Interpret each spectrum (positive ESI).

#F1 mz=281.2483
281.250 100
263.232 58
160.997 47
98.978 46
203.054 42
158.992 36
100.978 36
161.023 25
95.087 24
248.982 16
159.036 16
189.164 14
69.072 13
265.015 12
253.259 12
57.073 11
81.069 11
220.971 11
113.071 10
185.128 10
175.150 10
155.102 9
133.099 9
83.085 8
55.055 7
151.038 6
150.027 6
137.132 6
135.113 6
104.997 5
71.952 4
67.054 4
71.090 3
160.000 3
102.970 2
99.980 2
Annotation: Best ion formula, uncertain: C18H33O2+. A better scan would help confirm this. Some main peaks are unassigned, so the spectrum may be mixed. RT = 61 s

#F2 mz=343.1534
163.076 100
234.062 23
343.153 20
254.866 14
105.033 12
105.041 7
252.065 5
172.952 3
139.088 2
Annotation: Tentatively Di(propylene glycol) dibenzoate, CC(COCC(C)OC(=O)c1ccccc1)OC(=O)c1ccccc1 (C20H22O5, [M+H]+). A better scan would help confirm this. Confidence 0.56. RT = 61 s.
Annotated peaks: 105.033 C7H5O+ | 163.076 C10H11O2+ | 343.153 C20H23O5+ precursor
Ranked candidates for C20H22O5 [M+H]+: Di(propylene glycol) dibenzoate, CC(COCC(C)OC(=O)c1ccccc1)OC(=O)c1ccccc1: 0.56 | 2-(2-benzoyloxypropoxy)propyl benzoate, CC(COC(=O)c1ccccc1)OCC(C)OC(=O)c1ccccc1: 0.07 | 3-(3-benzoyloxypropoxy)propyl benzoate, O=C(OCCCOCCCOC(=O)c1ccccc1)c1ccccc1: 0.07 | none of these: 0.30

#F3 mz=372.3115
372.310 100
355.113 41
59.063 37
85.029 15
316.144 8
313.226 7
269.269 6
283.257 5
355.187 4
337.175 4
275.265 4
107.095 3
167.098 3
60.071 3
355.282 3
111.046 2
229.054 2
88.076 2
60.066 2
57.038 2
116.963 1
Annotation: Best ion formula, uncertain: C21H42NO4+. A better scan would help confirm this. RT = 61 s

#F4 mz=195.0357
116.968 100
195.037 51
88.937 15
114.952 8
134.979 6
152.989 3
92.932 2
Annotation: Likely inorganic or metal-containing ion. Confidence 0.80. RT = 63 s

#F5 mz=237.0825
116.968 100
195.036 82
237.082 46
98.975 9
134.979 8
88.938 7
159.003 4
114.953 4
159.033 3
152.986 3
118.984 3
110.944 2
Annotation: Reads as calcium adduct ion (CaC8H21O3S+). Confidence 0.93. RT = 63 s

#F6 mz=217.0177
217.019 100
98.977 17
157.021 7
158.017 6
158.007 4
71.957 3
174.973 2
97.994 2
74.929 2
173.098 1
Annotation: Reads as iron adduct ion (FeC10H11NO+). Confidence 0.55. RT = 65 s

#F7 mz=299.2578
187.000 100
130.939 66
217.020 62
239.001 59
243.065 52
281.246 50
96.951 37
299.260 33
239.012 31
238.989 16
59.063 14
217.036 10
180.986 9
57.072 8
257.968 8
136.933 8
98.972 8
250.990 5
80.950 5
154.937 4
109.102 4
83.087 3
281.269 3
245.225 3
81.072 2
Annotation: Best ion formula, uncertain: C18H35O3+. Some main peaks are unassigned, so the spectrum may be mixed. RT = 66 s

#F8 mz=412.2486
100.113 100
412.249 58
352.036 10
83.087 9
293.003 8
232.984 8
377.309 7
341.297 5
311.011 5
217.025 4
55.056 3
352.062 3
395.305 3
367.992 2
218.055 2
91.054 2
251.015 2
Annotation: Candidate ion formulas, none certain: C25H34NO4+ 0.16. Fragments with one fitting formula: 100.113 C6H14N+, 83.087 C6H11+. RT = 67 s

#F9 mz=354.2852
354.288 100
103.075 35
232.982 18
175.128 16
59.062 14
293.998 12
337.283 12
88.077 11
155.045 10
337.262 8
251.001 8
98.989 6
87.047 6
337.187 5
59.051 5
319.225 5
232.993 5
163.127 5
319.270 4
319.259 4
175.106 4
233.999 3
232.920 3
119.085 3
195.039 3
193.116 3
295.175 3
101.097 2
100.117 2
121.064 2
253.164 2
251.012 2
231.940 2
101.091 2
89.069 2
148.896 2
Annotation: Best ion formula, uncertain: C17H40NO6+. The call may need more than this one scan. RT = 69 s

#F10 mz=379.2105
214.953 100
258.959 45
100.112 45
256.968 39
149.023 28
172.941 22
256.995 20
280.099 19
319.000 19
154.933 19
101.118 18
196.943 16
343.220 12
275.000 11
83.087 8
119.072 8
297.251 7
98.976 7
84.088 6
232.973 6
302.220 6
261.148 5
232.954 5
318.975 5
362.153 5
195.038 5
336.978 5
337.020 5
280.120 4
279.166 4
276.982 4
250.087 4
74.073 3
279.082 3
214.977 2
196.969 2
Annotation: Fragments with one fitting formula: 100.112 C6H14N+, 83.087 C6H11+. RT = 69 s

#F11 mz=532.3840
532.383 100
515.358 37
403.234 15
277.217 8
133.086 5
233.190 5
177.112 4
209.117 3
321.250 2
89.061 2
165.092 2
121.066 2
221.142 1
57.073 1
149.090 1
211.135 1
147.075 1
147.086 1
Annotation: [M+NH4]+ of C28H50O8, probably CC(C)(C)CC(C)(C)c1ccc(OCCOCCOCCOCCOCCOCCOCCO)cc1. Confidence 0.72. RT = 69 s.
Annotated peaks: 121.066 C8H9O+ | 165.092 C10H13O2+ | 209.117 C12H17O3+ | 233.190 C16H25O+ (piece *CCOc1ccc(C(C)(C)CC(C)(C)C)cc1) | 277.217 C18H29O2+ (piece *CCOCCOc1ccc(C(C)(C)CC(C)(C)C)cc1) | 403.234 C20H35O8+ (piece *c1ccc(OCCOCCOCCOCCOCCOCCOCCO)cc1) | 515.358 C28H51O8+ | 532.383 C28H54NO8+ precursor
Ranked candidates for C28H50O8 [M+NH4]+: CC(C)(C)CC(C)(C)c1ccc(OCCOCCOCCOCCOCCOCCOCCO)cc1: 0.72 | CCCCCC(C)(C)c1ccc(OCCOCCOCCOCCOCCOCCOCCO)cc1: 0.03 | none of these: 0.25

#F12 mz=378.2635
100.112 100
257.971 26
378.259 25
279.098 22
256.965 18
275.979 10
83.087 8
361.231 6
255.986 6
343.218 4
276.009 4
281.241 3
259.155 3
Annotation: Ion C22H36NO4+, likely [M+H]+ of C22H35NO4; structure open. A better scan would help confirm this. Confidence 0.79. RT = 72 s.
Annotated peaks: 83.087 C6H11+ | 100.112 C6H14N+
Ranked candidates for C22H35NO4 [M+H]+: CCCCCCCCOC(=O)c1ccccc1C(=O)OCCN(CC)CC: 0.14 | none of these: 0.86

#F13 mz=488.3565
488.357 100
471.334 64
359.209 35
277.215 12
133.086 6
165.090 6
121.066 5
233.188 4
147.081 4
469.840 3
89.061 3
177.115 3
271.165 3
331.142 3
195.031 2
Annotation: [M+NH4]+ of C26H46O7, probably CC(C)(C)CC(C)(C)c1ccc(OCCOCCOCCOCCOCCOCCO)cc1. Confidence 0.77. RT = 72 s.
Annotated peaks: 121.066 C8H9O+ | 147.081 C10H11O+ | 359.209 C18H31O7+ (piece *c1ccc(OCCOCCOCCOCCOCCOCCO)cc1) | 471.334 C26H47O7+ | 488.357 C26H50NO7+ precursor
Ranked candidates for C26H46O7 [M+NH4]+: CC(C)(C)CC(C)(C)c1ccc(OCCOCCOCCOCCOCCOCCO)cc1: 0.77 | none of these: 0.23

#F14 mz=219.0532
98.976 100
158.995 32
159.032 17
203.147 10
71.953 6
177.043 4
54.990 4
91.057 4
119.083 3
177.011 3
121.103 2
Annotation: Likely metal adduct ion. Confidence 0.60. RT = 73 s

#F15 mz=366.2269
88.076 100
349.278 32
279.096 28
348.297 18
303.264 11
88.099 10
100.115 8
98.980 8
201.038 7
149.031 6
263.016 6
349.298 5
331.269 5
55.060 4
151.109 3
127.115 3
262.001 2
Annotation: Ion C20H32NO5+, likely [M+H]+ of C20H31NO5; structure open. Class: Benzene and substituted derivatives. A better scan would help confirm this. Confidence 0.89. RT = 74 s.
Annotated peaks: 88.076 C4H10NO+

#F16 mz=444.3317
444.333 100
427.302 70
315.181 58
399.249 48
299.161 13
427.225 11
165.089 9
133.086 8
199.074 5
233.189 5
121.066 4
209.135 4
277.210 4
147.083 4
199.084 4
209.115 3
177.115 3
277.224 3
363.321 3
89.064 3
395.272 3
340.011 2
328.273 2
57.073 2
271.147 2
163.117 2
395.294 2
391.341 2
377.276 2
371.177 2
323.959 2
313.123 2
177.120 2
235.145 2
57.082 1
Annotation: Ion formula C24H46NO6+; adduct and structure open. A better scan would help confirm this. RT = 74 s

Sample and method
Organism or sample type: Homo sapiens
Method: QTOF positive mode
Material: blood plasma
Clinical group: treatment-resistant depression
Time: about 3 weeks, before tenth ECT
Treatment: electroconvulsive therapy
Study: Metabolomics Workbench ST000775 - GNPS - Michigan Biomarkers for Refractory Depression (Bluebird) metabolomics pilot study
Accession: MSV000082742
